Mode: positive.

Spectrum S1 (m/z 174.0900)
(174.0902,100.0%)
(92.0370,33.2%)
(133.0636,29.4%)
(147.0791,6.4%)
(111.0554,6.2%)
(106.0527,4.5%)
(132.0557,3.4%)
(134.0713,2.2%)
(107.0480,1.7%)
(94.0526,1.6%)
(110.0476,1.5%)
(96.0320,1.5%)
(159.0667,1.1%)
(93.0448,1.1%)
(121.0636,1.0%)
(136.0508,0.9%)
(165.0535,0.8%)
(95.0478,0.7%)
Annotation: Mass differences fit HCN to 147.0791. Fragments with one fitting formula: 134.0713 C7H8N3+, 132.0557 C7H6N3+. tR 707 s.

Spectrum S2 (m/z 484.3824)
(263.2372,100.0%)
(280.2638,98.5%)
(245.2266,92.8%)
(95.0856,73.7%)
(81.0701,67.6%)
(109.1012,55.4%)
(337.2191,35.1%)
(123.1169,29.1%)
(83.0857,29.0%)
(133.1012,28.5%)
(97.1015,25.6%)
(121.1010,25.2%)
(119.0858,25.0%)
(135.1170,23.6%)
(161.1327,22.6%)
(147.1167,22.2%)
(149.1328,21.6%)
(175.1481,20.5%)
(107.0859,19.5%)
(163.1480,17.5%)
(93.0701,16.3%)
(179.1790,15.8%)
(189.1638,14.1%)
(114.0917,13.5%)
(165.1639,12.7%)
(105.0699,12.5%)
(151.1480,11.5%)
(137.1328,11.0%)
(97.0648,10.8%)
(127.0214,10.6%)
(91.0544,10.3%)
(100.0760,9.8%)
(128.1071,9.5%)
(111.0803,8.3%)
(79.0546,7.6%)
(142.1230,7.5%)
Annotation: Ranked ion formulas (unconfirmed): C28H54NO3S+ (95% of fragment height). Top candidate: [M+H]+ of C28H53NO3S. If C28H54NO3S+: peaks explained: 280.2638 C18H34NO+, 263.2372 C18H31O+, 245.2266 C18H29+, 189.1638 C14H21+, 179.1790 C13H23+, 175.1481 C13H19+, 165.1639 C12H21+, 163.1480 C12H19+, 161.1327 C12H17+, 151.1480 C11H19+, 149.1328 C11H17+, 147.1167 C11H15+, 142.1230 C8H16NO+, 137.1328 C10H17+, 135.1170 C10H15+, 133.1012 C10H13+, 128.1071 C7H14NO+, 127.0214 C6H7OS+, 123.1169 C9H15+, 121.1010 C9H13+, 119.0858 C9H11+, 114.0917 C6H12NO+, 111.0803 C7H11O+, 109.1012 C8H13+, 107.0859 C8H11+, 105.0699 C8H9+, 100.0760 C5H10NO+, 97.1015 C7H13+, 97.0648 C6H9O+, 95.0856 C7H11+, 93.0701 C7H9+, 91.0544 C7H7+, 83.0857 C6H11+, 81.0701 C6H9+, 79.0546 C6H7+. tR 725 s.

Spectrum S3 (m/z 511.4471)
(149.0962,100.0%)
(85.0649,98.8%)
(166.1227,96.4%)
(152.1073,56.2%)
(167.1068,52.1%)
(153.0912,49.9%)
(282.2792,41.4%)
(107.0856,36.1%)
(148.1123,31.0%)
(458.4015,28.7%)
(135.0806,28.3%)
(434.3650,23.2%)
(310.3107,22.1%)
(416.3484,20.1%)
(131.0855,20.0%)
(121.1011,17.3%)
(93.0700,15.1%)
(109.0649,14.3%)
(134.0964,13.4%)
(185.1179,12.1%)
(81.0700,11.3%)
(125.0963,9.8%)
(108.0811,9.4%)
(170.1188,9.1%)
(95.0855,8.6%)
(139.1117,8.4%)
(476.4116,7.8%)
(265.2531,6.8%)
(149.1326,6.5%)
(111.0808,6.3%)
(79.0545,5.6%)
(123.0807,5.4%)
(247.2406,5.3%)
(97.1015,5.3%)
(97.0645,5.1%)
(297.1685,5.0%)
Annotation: Tentative composition C30H59N2O4+. (p = 0.65). tR 708 s.
Annotated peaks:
  476.4116 C30H54NO3+
  310.3107 C20H40NO+
  282.2792 C18H36NO+
  265.2531 C18H33O+
  185.1179 C10H17O3+
  167.1068 C10H15O2+
  166.1227 C10H16NO+
  153.0912 C9H13O2+
  152.1073 C9H14NO+
  149.1326 C11H17+
  149.0962 C10H13O+
  148.1123 C10H14N+
  139.1117 C9H15O+
  135.0806 C9H11O+
  134.0964 C9H12N+
  131.0855 C10H11+
  125.0963 C8H13O+
  123.0807 C8H11O+
  121.1011 C9H13+
  111.0808 C7H11O+
  109.0649 C7H9O+
  108.0811 C7H10N+
  107.0856 C8H11+
  97.1015 C7H13+
  97.0645 C6H9O+
  95.0855 C7H11+
  93.0700 C7H9+
  85.0649 C5H9O+
  81.0700 C6H9+
  79.0545 C6H7+

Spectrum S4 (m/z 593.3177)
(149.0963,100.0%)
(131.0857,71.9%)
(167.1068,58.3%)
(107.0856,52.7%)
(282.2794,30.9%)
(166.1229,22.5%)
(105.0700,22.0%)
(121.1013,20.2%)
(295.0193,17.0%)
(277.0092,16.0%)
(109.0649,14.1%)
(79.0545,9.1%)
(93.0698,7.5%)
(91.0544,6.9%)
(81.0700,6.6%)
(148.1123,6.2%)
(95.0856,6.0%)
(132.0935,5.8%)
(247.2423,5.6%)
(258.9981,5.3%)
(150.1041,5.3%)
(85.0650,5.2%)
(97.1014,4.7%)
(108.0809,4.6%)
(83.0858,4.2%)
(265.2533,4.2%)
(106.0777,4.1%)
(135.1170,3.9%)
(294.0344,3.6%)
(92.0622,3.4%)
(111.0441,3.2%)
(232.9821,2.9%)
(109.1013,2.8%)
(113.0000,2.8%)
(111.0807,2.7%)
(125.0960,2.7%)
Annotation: Fragments with one fitting formula: 167.1068 C10H15O2+, 166.1229 C10H16NO+, 149.0963 C10H13O+, 148.1123 C10H14N+, 131.0857 C10H11+, 121.1013 C9H13+, 109.0649 C7H9O+, 107.0856 C8H11+, 105.0700 C8H9+, 95.0856 C7H11+, 93.0698 C7H9+, 91.0544 C7H7+, 85.0650 C5H9O+, 81.0700 C6H9+, 79.0545 C6H7+. Ranked ion formulas (unconfirmed): C29H45N4O9+ (100% of fragment height). tR 715 s.

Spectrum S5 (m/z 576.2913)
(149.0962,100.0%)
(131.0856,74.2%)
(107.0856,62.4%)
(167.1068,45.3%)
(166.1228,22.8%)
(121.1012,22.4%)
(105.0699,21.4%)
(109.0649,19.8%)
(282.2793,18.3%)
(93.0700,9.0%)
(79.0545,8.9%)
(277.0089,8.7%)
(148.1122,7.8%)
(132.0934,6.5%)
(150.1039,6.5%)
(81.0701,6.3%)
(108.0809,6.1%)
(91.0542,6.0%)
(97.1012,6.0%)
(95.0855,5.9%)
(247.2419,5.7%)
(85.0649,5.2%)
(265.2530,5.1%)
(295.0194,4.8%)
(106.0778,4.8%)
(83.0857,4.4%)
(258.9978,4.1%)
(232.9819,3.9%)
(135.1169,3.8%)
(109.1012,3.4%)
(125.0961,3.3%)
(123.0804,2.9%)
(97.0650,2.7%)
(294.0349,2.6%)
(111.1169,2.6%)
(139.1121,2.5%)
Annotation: Fragments with one fitting formula: 167.1068 C10H15O2+, 166.1228 C10H16NO+, 149.0962 C10H13O+, 148.1122 C10H14N+, 131.0856 C10H11+, 121.1012 C9H13+, 109.0649 C7H9O+, 108.0809 C7H10N+, 107.0856 C8H11+, 105.0699 C8H9+, 97.1012 C7H13+, 95.0855 C7H11+, 93.0700 C7H9+, 91.0542 C7H7+, 85.0649 C5H9O+, 81.0701 C6H9+, 79.0545 C6H7+. Ranked ion formulas (unconfirmed): C29H42N3O9+ (100% of fragment height). tR 725 s.

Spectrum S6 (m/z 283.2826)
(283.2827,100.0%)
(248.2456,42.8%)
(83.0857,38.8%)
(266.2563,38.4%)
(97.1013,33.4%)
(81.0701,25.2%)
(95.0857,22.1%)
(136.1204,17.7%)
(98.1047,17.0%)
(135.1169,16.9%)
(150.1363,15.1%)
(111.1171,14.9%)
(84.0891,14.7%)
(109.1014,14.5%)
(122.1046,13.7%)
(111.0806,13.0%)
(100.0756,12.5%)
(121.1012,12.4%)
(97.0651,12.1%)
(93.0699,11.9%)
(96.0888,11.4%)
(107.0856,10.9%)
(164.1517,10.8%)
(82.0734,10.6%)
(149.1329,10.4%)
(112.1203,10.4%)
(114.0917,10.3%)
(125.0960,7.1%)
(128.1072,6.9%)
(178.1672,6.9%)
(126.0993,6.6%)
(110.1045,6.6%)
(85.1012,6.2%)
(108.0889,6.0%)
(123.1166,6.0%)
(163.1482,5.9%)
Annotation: The ion is C18H36NO+. What was isolated is the M+1 isotope of that ion. (p = 0.98). tR 706 s.

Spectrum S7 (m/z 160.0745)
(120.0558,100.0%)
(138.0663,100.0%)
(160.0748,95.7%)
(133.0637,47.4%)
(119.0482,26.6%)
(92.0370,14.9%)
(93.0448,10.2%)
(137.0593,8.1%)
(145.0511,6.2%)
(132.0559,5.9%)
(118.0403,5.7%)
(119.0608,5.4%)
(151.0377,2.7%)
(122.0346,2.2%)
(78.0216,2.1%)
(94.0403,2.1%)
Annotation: Mass differences fit HCN to 133.0637. Fragments with one fitting formula: 145.0511 C7H5N4+, 132.0559 C7H6N3+, 120.0558 C6H6N3+, 119.0608 C7H7N2+, 118.0403 C6H4N3+, 93.0448 C5H5N2+. tR 700 s.

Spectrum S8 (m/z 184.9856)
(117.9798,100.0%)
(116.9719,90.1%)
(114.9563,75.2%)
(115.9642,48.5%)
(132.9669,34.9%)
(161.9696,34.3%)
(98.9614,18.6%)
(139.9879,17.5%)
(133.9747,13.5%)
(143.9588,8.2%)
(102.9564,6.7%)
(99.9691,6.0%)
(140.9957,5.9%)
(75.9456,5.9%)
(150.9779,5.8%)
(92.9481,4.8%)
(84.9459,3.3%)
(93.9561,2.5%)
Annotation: Likely inorganic or metal-containing ion. (p = 0.80). tR 728 s.

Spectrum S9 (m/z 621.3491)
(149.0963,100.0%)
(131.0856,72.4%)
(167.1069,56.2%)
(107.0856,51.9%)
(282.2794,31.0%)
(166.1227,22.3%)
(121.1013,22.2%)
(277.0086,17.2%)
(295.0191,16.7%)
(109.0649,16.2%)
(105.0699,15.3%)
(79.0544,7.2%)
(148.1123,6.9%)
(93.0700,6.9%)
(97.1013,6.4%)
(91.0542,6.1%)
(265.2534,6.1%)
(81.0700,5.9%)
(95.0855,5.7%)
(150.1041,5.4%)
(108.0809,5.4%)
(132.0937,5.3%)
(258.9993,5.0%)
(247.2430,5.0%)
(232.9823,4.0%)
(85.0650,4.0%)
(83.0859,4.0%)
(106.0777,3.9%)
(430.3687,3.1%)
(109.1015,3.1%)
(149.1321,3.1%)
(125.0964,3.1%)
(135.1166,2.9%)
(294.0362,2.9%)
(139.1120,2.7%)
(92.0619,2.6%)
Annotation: Fragments with one fitting formula: 167.1069 C10H15O2+, 166.1227 C10H16NO+, 149.0963 C10H13O+, 148.1123 C10H14N+, 131.0856 C10H11+, 121.1013 C9H13+, 109.0649 C7H9O+, 108.0809 C7H10N+, 107.0856 C8H11+, 105.0699 C8H9+, 97.1013 C7H13+, 95.0855 C7H11+, 93.0700 C7H9+, 91.0542 C7H7+, 81.0700 C6H9+, 79.0544 C6H7+. Ranked ion formulas (unconfirmed): C31H49N4O9+ (100% of fragment height). tR 714 s.

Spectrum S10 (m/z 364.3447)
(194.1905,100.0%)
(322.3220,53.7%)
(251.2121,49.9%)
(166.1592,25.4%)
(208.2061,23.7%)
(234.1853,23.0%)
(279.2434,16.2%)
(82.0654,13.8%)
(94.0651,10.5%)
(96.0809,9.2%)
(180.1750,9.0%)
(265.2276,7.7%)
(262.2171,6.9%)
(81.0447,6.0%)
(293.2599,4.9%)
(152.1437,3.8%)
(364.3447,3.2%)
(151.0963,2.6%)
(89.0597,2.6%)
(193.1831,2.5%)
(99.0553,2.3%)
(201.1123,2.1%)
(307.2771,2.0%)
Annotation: Fragments with one fitting formula: 96.0809 C6H10N+, 94.0651 C6H8N+, 82.0654 C5H8N+, 81.0447 C4H5N2+. tR 705 s.

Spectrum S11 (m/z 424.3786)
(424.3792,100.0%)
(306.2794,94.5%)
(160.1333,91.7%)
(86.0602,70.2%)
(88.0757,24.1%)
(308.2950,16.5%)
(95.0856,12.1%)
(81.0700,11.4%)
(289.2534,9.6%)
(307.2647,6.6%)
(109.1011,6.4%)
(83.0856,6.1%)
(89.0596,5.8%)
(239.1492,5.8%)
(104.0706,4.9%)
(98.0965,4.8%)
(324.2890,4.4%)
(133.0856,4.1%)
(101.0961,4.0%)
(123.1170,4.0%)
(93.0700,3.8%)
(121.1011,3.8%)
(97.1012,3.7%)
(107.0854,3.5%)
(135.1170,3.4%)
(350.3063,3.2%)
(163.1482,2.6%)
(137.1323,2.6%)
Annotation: Likely formula C26H49NO3 ([M+H]+, ion C26H50NO3+). (p = 0.72). tR 727 s.
Annotated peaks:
  424.3792 C26H50NO3+ (precursor)
  324.2890 C20H38NO2+
  308.2950 C20H38NO+
  306.2794 C20H36NO+
  160.1333 C8H18NO2+
  123.1170 C9H15+
  121.1011 C9H13+
  109.1011 C8H13+
  104.0706 C4H10NO2+
  101.0961 C6H13O+
  98.0965 C6H12N+
  95.0856 C7H11+
  93.0700 C7H9+
  88.0757 C4H10NO+
  86.0602 C4H8NO+
  83.0856 C6H11+
  81.0700 C6H9+

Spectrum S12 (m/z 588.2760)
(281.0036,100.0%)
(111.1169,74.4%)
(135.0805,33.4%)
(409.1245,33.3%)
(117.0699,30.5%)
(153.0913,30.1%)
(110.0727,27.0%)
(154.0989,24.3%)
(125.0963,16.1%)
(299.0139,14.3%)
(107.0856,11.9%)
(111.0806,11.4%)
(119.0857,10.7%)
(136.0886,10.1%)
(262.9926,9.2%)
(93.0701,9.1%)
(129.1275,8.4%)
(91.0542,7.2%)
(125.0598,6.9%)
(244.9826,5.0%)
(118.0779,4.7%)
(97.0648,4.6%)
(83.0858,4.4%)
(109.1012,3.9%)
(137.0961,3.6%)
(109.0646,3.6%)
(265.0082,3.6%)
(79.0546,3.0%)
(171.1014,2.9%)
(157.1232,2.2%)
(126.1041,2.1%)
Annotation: Fragments with one fitting formula: 153.0913 C9H13O2+, 135.0805 C9H11O+, 129.1275 C8H17O+, 125.0963 C8H13O+, 125.0598 C7H9O2+, 119.0857 C9H11+, 117.0699 C9H9+, 111.1169 C8H15+, 111.0806 C7H11O+, 107.0856 C8H11+, 93.0701 C7H9+, 91.0542 C7H7+. tR 716 s.

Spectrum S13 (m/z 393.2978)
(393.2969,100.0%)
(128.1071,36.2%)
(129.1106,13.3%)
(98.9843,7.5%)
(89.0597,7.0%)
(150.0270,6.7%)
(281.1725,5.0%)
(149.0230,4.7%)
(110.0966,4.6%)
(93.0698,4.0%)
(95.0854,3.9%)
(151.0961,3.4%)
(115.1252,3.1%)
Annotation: Tentative composition C22H42NaO4+. A better scan would help confirm this. tR 722 s.

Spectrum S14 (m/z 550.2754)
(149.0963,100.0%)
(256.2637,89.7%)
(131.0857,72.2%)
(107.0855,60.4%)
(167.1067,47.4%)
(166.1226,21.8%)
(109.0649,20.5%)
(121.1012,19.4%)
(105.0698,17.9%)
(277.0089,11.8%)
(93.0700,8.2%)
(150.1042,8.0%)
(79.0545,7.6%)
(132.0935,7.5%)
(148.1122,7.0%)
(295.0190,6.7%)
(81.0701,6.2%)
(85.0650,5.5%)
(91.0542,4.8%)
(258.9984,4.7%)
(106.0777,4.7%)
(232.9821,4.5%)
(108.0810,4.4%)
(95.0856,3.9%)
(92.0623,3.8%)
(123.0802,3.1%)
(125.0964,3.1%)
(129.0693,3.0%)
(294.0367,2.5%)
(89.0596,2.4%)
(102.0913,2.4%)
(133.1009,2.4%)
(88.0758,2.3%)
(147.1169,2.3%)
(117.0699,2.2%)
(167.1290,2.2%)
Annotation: Fragments with one fitting formula: 166.1226 C10H16NO+, 149.0963 C10H13O+, 148.1122 C10H14N+, 131.0857 C10H11+, 121.1012 C9H13+, 109.0649 C7H9O+, 107.0855 C8H11+, 105.0698 C8H9+, 93.0700 C7H9+, 85.0650 C5H9O+, 81.0701 C6H9+, 79.0545 C6H7+. Ranked ion formulas (unconfirmed): C23H46NNaO10P+ (100% of fragment height); C29H45NO5PS+ (100% of fragment height). tR 723 s.

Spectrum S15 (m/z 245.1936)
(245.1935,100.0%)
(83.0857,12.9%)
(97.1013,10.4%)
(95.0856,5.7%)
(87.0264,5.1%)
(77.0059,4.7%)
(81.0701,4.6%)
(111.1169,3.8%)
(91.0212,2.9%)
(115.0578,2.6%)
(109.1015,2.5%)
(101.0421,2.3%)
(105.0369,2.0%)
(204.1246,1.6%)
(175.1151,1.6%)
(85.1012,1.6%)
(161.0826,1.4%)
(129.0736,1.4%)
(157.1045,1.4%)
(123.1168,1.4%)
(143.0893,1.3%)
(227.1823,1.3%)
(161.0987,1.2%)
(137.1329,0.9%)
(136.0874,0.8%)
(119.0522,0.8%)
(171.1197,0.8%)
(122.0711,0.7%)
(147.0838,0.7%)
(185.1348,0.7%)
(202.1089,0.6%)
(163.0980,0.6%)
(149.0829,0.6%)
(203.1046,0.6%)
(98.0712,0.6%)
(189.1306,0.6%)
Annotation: Likely formula C14H28OS ([M+H]+, ion C14H29OS+). (p = 0.89). tR 726 s.
Annotated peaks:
  245.1935 C14H29OS+ (precursor)
  227.1823 C14H27S+
  189.1306 C10H21OS+
  175.1151 C9H19OS+
  171.1197 C10H19S+
  161.0987 C8H17OS+
  157.1045 C9H17S+
  147.0838 C7H15OS+
  143.0893 C8H15S+
  137.1329 C10H17+
  129.0736 C7H13S+
  123.1168 C9H15+
  119.0522 C5H11OS+
  115.0578 C6H11S+
  111.1169 C8H15+
  109.1015 C8H13+
  105.0369 C4H9OS+
  101.0421 C5H9S+
  97.1013 C7H13+
  95.0856 C7H11+
  91.0212 C3H7OS+
  87.0264 C4H7S+
  85.1012 C6H13+
  83.0857 C6H11+
  81.0701 C6H9+
  77.0059 C2H5OS+

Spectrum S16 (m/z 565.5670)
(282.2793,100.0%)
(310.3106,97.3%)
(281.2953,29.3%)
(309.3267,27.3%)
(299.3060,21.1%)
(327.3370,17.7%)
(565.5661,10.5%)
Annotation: Likely N-[2-(hexadecanoylamino)ethyl]octadecanamide, CCCCCCCCCCCCCCCCCC(=O)NCCNC(=O)CCCCCCCCCCCCCCC or a close isomer (C36H72N2O2, [M+H]+). (p = 0.73). tR 725 s.
Chance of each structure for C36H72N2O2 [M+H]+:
  0.73 N-[2-(hexadecanoylamino)ethyl]octadecanamide, CCCCCCCCCCCCCCCCCC(=O)NCCNC(=O)CCCCCCCCCCCCCCC
  0.27 none of these
Annotated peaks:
  565.5661 C36H73N2O2+ (precursor)
  327.3370 C20H43N2O+
  310.3106 C20H40NO+
  309.3267 C20H41N2+
  299.3060 C18H39N2O+
  282.2793 C18H36NO+
  281.2953 C18H37N2+

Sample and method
Source given for the study: environmental samples
Instrument: Q Exactive
Study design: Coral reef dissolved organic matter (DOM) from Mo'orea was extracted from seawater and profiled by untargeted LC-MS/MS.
Setting: coral reef, Mo'orea
Material: seawater DOM (PPL extract)
Method: Q Exactive LC-MS/MS, PPL extract
Study: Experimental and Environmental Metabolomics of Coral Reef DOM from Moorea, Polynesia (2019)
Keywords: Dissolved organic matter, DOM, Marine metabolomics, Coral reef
